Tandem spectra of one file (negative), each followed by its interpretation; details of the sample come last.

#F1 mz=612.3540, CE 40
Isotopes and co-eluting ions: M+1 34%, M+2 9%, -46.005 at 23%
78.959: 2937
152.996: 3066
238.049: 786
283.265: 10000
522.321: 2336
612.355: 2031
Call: Candidate ion formulas, none certain: C28H55NO11P- (97% of fragment height). Under C28H55NO11P-: assigned ions: 522.321 C25H49NO8P-, 283.265 C18H35O2-, 238.049 C7H13NO6P-, 152.996 C3H6O5P-, 78.959 O3P-. RT 10.3 min.

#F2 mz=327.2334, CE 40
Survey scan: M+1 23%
59.014: 2452 <C2H3O2->
121.103: 285 <C9H13->
135.118: 315 <C10H15->
229.197: 1488 <C17H25->
283.244: 6870
327.234: 10000 <C20H32NaO2- precursor>
Call: Best ion formula, uncertain: C20H32NaO2-. This ion alone may not settle the call. RT 10.3 min.

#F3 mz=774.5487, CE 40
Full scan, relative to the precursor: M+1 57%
59.014: 576 <C2H3O2->
78.959: 4521 <O3P->
140.012: 1166 <C2H7NO4P->
196.038: 867 <C5H11NO5P->
229.197: 479 <C17H25->
267.270: 798 <C18H35O->
283.244: 3013 <C21H31->
327.234: 10000
446.306: 584 <C23H45NO5P->
464.315: 1830
774.550: 3147 <C45H77NO7P- precursor>
Call: A weak lead: PE O-40:7, C45H78NO7P, [M-H]-. RT 10.3 min.

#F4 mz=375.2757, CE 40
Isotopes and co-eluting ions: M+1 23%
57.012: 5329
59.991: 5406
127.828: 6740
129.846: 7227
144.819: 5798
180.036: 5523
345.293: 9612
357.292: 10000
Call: Best ion formula, uncertain: C20H39O6-. This scan alone may not settle the call. Some main peaks are unassigned, so the spectrum may be mixed. RT 10.3 min.

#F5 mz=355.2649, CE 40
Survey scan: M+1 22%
59.014: 797 <C2H3O2->
107.087: 97 <C8H11->
135.117: 112 <C10H15->
208.983: 98
257.228: 285 <C19H29->
277.217: 238 <C18H29O2->
303.801: 163
311.275: 2083 <C23H35->
312.806: 87
355.265: 10000 <C24H35O2- precursor>
Call: A weak lead: FA 24:6, C24H36O2, [M-H]-. RT 10.4 min.

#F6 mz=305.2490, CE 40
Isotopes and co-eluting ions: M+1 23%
58.925: 67
59.014: 336 <C2H3O2->
71.014: 73 <C3H3O2->
72.022: 67
73.902: 78
83.050: 96 <C5H7O->
130.003: 84
167.073: 66
195.173: 71
240.910: 74
261.258: 121 <C19H33->
287.238: 96 <C20H31O->
305.249: 10000 <C20H33O2- precursor>
Call: A weak lead: FA 20:3, C20H34O2, [M-H]-. RT 10.4 min.

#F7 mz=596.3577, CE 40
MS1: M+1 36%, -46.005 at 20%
78.959: 2361 <O3P->
101.025: 10000 <C4H5O3->
140.013: 512 <C2H7NO4P->
152.996: 639 <C3H6O5P->
196.038: 471 <C5H11NO5P->
255.233: 858 <C16H31O2->
279.233: 547 <C18H31O2->
283.265: 4028 <C18H35O2->
480.311: 936 <C23H47NO7P->
506.326: 403 <C25H49NO7P->
564.332: 532 <C27H51NO9P->
596.359: 787 <C28H55NO10P- precursor>
Call: Best ion formula, uncertain: C28H55NO10P-. Class: Glycerophospholipids. RT 10.4 min.

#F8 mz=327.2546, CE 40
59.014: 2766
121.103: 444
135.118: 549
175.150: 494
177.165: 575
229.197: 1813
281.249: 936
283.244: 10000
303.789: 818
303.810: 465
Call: Ion formula C19H35O4-; adduct and structure open. The spectrum may be mixed. RT 10.4 min.

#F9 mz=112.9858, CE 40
68.996: 10000 <CF3->
100.945: 417
112.986: 562 <C2F3O2- precursor>
Call: [M-H]- of C2HF3O2, probably Trifluoroacetic acid, O=C(O)C(F)(F)F. Class: Carboxylic acids and derivatives. This scan alone may not settle the call. RT 10.4 min.
Ranked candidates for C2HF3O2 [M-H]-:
- Trifluoroacetic acid, O=C(O)C(F)(F)F: 0.76
- something else: 0.24

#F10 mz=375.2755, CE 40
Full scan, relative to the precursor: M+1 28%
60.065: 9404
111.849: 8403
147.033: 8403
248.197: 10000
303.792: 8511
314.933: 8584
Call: Best ion formula, uncertain: C20H39O6-. This scan alone may not settle the call. Some main peaks are unassigned, so the spectrum may be mixed. RT 10.4 min.

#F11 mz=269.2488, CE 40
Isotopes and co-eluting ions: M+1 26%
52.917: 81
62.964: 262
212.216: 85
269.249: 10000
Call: Best ion formula, uncertain: C17H33O2-. Possibly formed in the source. RT 10.4 min.

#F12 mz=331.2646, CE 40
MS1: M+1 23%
59.014: 274 <C2H3O2->
71.014: 110 <C3H3O2->
203.084: 90
226.070: 86
287.275: 271 <C21H35->
298.142: 88
303.801: 173
315.004: 95
331.265: 10000 <C22H35O2- precursor>
Call: Ion C22H35O2-, likely [M-H]- of C22H36O2; structure open. RT 10.4 min.

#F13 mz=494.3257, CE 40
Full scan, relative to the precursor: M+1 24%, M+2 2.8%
78.959: 1835 <O3P->
152.996: 490 <C3H6O5P->
210.054: 794 <C6H13NO5P->
283.265: 10000 <C18H35O2->
494.326: 3101 <C24H49NO7P- precursor>
Call: Ion C24H49NO7P-, likely [M-H]- of C24H50NO7P; structure open. Class: Glycerophospholipids. RT 10.5 min.

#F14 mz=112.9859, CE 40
68.996: 10000 <CF3->
Call: Tentatively Trifluoroacetic acid, O=C(O)C(F)(F)F (C2HF3O2, [M-H]-). Class: Carboxylic acids and derivatives. RT 10.5 min.
Ranked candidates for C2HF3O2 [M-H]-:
- Trifluoroacetic acid, O=C(O)C(F)(F)F: 0.56
- 2,2-difluoro-2-hydroxyacetyl fluoride, O=C(F)C(O)(F)F: 0.08
- 3,3,4-trifluorodioxetane, FC1OOC1(F)F: 0.03
- something else: 0.33

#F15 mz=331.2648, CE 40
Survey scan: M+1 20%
59.014: 597 <C2H3O2->
233.228: 130 <C17H29->
287.275: 426 <C21H35->
295.247: 124
303.791: 58
313.257: 205 <C22H33O->
331.265: 10000 <C22H35O2- precursor>
Call: Ion C22H35O2-, likely [M-H]- of C22H36O2; structure open. Class: Fatty Acyls. RT 10.5 min.

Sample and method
Organism: Homo sapiens
MS platform: Thermo Q Exactive HF-X Orbitrap
Preparation in this study: Cells extracted with methanol:acetonitrile:water (2:2:1), dried, reconstituted in 50% methanol; UPLC BEH C18, positive and negative ESI, Q Exactive HF-X, full scan 70-1050 m/z with data-dependent MS/MS.
Treatment: beta-glucan plus physiologic carbon sources
Method: reversed phase C18, negative mode
Material: monocytes (cultured cells)
Sample metadata: sample source: Cultured cells; chromatography: Reversed phase; ACQUITY UPLC BEH C18 (100 x 2.1mm,1.7um)
Data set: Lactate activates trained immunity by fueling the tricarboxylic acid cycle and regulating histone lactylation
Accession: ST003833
